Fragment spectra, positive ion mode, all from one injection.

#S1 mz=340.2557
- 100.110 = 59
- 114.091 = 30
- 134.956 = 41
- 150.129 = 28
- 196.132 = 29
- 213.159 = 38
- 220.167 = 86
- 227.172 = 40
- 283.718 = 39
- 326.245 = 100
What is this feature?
Fragments with one fitting formula: 100.110 C6H14N+. Ranked ion formulas (unconfirmed): C18H34N3O3+, score 0.09. Observed at 8.8 min.

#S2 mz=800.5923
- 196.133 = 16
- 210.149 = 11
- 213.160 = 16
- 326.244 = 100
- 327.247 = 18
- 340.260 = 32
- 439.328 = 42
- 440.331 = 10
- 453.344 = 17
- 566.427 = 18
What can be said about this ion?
Ion C44H78N7O6+, likely [M+H]+ of C44H77N7O6; structure open. Observed at 8.8 min.
Candidates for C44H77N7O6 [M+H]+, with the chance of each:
Rhabdopeptide 5, CNC(CC(C)C)C(=O)N(C)C(C(=O)NC(C(=O)N(C)C(C(=O)N(C)C(C(=O)N(C)C(C(=O)NCCc1ccccc1)C(C)C)C(C)C)C(C)C)C(C)C)C(C)C, p=0.15
CNC(CC(C)C)C(=O)NC(C(=O)N(C)C(C(=O)N(C)C(C(=O)N(C)C(C(=O)N(C)C(C(=O)NCCc1ccccc1)C(C)C)C(C)C)C(C)C)C(C)C)C(C)C, p=0.05
CC(C)C(NC(=O)C(C(C)C)N(C)C)C(=O)N(C)C(C(=O)N(C)C(C(=O)N(C)C(C(=O)N(C)C(C(=O)NCCc1ccccc1)C(C)C)C(C)C)C(C)C)C(C)C (in silico), p=0.05
something else, p=0.75
Annotated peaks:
m/z 210.149 C12H20NO2+
m/z 196.133 C11H18NO2+

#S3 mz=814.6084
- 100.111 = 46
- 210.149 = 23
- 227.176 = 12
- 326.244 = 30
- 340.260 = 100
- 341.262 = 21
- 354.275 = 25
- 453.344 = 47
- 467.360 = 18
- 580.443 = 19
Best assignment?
Tentative composition C45H80N7O6+. Observed at 9.0 min.
Annotated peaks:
m/z 210.149 C12H20NO2+
m/z 100.111 C6H14N+

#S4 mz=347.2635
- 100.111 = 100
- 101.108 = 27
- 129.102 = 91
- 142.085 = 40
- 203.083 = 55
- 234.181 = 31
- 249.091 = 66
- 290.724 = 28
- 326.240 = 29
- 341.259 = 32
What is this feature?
Fragments with one fitting formula: 101.108 C5H13N2+, 100.111 C6H14N+. Observed at 9.0 min.

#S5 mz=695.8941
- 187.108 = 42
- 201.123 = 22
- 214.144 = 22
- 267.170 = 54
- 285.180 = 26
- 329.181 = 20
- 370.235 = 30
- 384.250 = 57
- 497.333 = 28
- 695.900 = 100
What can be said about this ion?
Unknown. Observed at 8.9 min.

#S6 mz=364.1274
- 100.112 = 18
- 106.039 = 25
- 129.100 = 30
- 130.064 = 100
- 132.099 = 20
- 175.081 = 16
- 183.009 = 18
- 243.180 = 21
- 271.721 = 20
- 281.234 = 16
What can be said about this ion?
Fragments with one fitting formula: 100.112 C6H14N+. Observed at 8.8 min.

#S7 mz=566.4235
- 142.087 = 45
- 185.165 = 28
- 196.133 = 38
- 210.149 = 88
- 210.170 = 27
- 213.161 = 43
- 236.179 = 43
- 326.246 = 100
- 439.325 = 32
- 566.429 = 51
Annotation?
Tentative composition C30H56N5O5+. Observed at 8.8 min.
Annotated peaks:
m/z 566.429 C30H56N5O5+ precursor
m/z 326.246 C17H32N3O3+
m/z 213.161 C16H21+
m/z 210.170 C10H20N5+
m/z 210.149 C12H20NO2+
m/z 196.133 C11H18NO2+
m/z 185.165 C10H21N2O+
m/z 142.087 C7H12NO2+

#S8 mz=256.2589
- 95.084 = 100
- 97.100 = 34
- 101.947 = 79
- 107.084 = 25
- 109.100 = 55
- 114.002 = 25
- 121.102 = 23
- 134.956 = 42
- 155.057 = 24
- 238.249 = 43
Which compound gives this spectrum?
Tentative composition C16H34NO+. This scan alone may not settle the call. Much of the strong signal is not assigned to this ion. Observed at 9.0 min.

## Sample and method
Sample origin: Photorhabdus or Xenorhabdus
MS platform: impact
Preparation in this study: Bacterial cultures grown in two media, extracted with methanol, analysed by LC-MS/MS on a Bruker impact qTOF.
Material: bacterial culture extract
Method: Bruker impact qTOF LC-MS/MS
Extract: methanol
Title: PhotoXeno Thai screen
